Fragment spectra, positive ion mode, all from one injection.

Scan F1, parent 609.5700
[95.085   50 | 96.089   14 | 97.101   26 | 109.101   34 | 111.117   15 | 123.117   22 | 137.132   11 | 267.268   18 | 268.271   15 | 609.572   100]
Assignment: Small ions: 137.132 C10H17+, 123.117 C9H15+, 111.117 C8H15+, 109.101 C8H13+, 97.101 C7H13+, 95.085 C7H11+. Ranked ion formulas (unconfirmed): C41H73N2O+, score 0.34. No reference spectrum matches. It comes off at 25.0 min.

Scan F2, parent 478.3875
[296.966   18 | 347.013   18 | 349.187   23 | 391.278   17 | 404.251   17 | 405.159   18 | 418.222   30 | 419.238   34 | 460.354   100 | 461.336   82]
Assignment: Tentative composition C29H52NO4+. Some main peaks are unassigned, so the spectrum may be mixed. It comes off at 26.9 min.

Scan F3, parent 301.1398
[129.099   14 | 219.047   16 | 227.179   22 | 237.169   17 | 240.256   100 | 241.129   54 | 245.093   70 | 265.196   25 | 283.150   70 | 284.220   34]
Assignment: Tentative composition C16H22NaO4+. A better scan would help confirm this. It comes off at 24.7 min.

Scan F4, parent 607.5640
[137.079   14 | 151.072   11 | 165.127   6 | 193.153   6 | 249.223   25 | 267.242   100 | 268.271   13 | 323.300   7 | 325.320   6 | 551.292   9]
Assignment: Ion formula C39H75O4+; adduct and structure open. A better scan would help confirm this. Some main peaks are unassigned, so the spectrum may be mixed. It comes off at 25.0 min.

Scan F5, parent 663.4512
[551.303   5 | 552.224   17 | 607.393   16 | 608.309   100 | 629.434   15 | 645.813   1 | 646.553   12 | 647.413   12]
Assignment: Ion formula C42H64O4P+; adduct and structure open. A better scan would help confirm this. Some main peaks are unassigned, so the spectrum may be mixed. It comes off at 25.2 min.

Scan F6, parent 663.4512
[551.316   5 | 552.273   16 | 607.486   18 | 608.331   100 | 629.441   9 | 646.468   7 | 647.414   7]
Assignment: Ion formula C42H64O4P+; adduct and structure open. A better scan would help confirm this. Some main peaks are unassigned, so the spectrum may be mixed. It comes off at 26.6 min.

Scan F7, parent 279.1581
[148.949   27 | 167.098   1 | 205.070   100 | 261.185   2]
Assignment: Tentative composition C16H23O4+. Some main peaks are unassigned, so the spectrum may be mixed. It comes off at 24.7 min.

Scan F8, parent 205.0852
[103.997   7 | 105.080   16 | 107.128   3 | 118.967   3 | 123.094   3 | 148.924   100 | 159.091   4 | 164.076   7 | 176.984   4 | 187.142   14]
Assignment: Tentative composition C12H13O3+. A better scan would help confirm this. Some main peaks are unassigned, so the spectrum may be mixed. It comes off at 24.7 min.

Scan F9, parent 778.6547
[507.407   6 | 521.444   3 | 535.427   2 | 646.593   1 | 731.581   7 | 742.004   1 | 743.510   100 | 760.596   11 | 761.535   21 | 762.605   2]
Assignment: Tentative composition C47H88NO7+. A better scan would help confirm this. Some main peaks are unassigned, so the spectrum may be mixed. It comes off at 26.4 min.

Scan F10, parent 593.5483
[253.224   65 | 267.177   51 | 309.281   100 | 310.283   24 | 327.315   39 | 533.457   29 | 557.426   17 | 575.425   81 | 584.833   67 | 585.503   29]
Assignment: Tentative composition C38H73O4+. A better scan would help confirm this. It comes off at 24.6 min.

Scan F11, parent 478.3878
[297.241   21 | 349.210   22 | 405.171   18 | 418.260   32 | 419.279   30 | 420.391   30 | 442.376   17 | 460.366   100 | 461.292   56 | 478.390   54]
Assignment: Tentative composition C29H52NO4+. A better scan would help confirm this. Some main peaks are unassigned, so the spectrum may be mixed. It comes off at 25.7 min.

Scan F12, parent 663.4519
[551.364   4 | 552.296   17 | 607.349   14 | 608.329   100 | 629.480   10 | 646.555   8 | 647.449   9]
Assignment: Ion formula C42H64O4P+; adduct and structure open. A better scan would help confirm this. Some main peaks are unassigned, so the spectrum may be mixed. It comes off at 26.3 min.

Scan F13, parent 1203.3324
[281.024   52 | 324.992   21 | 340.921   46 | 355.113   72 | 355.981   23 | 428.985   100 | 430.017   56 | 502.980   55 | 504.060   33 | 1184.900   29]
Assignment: Likely siloxane background ion. A better scan would help confirm this. It comes off at 25.8 min.

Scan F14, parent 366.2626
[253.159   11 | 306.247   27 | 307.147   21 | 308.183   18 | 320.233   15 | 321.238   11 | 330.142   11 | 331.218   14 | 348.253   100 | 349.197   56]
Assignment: Ion C21H36NO4+, likely [M+H]+ of C21H35NO4; structure open. It comes off at 26.0 min.

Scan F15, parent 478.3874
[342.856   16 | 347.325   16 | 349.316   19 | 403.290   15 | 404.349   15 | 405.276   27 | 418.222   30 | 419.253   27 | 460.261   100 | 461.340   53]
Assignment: Tentative composition C29H52NO4+. A better scan would help confirm this. Some main peaks are unassigned, so the spectrum may be mixed. It comes off at 24.8 min.

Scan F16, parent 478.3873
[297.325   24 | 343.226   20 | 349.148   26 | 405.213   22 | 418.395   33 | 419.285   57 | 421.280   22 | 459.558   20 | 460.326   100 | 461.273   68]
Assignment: Tentative composition C29H52NO4+. A better scan would help confirm this. Some main peaks are unassigned, so the spectrum may be mixed. It comes off at 26.1 min.

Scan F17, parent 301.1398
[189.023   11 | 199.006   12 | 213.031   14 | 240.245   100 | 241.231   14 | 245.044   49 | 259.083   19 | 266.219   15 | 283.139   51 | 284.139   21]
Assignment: Tentative composition C16H22NaO4+. A better scan would help confirm this. It comes off at 25.3 min.

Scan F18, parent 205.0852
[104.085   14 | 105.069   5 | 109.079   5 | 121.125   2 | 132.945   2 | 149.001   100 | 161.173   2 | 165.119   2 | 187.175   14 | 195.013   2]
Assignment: Tentative composition C12H13O3+. A better scan would help confirm this. Some main peaks are unassigned, so the spectrum may be mixed. It comes off at 26.4 min.

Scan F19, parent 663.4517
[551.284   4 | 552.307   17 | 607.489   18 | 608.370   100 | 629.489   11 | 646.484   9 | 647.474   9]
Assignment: Ion formula C42H64O4P+; adduct and structure open. A better scan would help confirm this. Some main peaks are unassigned, so the spectrum may be mixed. It comes off at 25.6 min.

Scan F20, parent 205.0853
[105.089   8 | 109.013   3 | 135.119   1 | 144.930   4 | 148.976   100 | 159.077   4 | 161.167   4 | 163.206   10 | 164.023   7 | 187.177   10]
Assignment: Tentative composition C12H13O3+. A better scan would help confirm this. Some main peaks are unassigned, so the spectrum may be mixed. It comes off at 26.0 min.

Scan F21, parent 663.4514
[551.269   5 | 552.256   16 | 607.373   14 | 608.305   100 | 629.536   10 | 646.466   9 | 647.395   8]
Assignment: Ion formula C42H64O4P+; adduct and structure open. A better scan would help confirm this. Some main peaks are unassigned, so the spectrum may be mixed. It comes off at 27.0 min.

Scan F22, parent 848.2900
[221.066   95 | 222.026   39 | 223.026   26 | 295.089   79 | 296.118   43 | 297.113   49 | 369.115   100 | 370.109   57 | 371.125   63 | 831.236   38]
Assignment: Likely siloxane background ion. A better scan would help confirm this. It comes off at 24.5 min.

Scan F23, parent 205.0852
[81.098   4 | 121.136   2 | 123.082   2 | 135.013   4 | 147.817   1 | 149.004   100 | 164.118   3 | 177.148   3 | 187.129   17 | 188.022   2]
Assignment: Tentative composition C12H13O3+. A better scan would help confirm this. Some main peaks are unassigned, so the spectrum may be mixed. It comes off at 25.7 min.

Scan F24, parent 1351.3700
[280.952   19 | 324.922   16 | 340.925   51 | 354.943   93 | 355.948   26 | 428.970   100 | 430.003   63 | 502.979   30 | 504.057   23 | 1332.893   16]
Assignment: Likely siloxane background ion. A better scan would help confirm this. It comes off at 26.4 min.

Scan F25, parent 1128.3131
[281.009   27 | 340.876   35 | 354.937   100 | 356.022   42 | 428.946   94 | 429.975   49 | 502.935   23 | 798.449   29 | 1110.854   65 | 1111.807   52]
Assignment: Likely siloxane background ion. A better scan would help confirm this. It comes off at 25.5 min.

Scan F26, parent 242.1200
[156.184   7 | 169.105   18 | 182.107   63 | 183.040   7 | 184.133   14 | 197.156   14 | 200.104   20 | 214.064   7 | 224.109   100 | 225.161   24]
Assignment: Tentative composition C12H20NO2S+. It comes off at 25.6 min.

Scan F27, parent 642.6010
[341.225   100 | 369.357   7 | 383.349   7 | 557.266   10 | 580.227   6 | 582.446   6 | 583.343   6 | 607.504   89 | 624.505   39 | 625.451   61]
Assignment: Tentative composition C39H80NO5+. It comes off at 25.0 min.

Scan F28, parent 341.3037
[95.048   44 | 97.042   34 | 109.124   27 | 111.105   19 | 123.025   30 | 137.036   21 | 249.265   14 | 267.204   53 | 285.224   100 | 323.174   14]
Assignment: Tentative composition C21H41O3+. A better scan would help confirm this. Some main peaks are unassigned, so the spectrum may be mixed. It comes off at 25.0 min.

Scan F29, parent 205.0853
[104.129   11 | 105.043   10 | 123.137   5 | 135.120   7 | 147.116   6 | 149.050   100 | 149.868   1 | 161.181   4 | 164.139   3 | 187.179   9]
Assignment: Tentative composition C12H13O3+. A better scan would help confirm this. Some main peaks are unassigned, so the spectrum may be mixed. It comes off at 26.9 min.

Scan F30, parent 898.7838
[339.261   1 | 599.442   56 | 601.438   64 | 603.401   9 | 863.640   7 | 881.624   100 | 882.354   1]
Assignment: Ion formula C57H104NO6+; adduct and structure open. A better scan would help confirm this. Some main peaks are unassigned, so the spectrum may be mixed. It comes off at 27.2 min.

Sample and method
MS platform: LTQ Velos ETD
Study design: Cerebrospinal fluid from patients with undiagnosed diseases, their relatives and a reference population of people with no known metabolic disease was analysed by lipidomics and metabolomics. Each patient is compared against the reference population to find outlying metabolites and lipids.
Method: LC-MS/MS lipidomics, positive mode
Run type: pooled QC
Dataset: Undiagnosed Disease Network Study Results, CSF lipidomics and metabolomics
